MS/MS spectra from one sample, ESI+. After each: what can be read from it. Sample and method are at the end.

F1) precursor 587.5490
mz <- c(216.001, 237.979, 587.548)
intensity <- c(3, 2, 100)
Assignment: Likely inorganic or metal-containing ion. This scan alone may not settle the call. Confidence 0.78. Elutes at 13.0 min.

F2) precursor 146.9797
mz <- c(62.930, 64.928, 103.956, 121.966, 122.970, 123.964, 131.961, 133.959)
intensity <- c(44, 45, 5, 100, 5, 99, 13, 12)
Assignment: Likely inorganic or metal-containing ion. Confidence 0.80. Elutes at 13.1 min.

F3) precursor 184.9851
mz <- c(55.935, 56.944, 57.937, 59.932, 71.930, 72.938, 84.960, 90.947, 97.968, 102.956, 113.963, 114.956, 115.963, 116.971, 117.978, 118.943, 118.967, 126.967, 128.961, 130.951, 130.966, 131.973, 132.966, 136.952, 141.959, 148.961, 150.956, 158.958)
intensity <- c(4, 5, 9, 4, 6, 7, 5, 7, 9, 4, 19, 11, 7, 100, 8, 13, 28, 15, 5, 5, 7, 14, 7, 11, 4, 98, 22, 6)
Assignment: Likely inorganic or metal-containing ion. Confidence 0.80. Elutes at 13.3 min.

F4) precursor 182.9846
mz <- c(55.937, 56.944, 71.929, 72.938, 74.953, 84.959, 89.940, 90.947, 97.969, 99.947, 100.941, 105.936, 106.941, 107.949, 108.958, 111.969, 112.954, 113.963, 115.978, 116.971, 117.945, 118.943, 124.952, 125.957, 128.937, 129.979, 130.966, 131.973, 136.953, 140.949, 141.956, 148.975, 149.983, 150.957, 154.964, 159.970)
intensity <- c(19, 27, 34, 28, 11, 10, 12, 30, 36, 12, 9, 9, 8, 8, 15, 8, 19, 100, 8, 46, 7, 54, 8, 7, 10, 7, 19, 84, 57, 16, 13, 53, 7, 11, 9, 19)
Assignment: Likely inorganic or metal-containing ion. Confidence 0.80. Elutes at 13.4 min.

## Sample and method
Instrument: maXis
Method: C18 reverse phase, positive ESI, maXis Impact
Run type: blank
Dataset: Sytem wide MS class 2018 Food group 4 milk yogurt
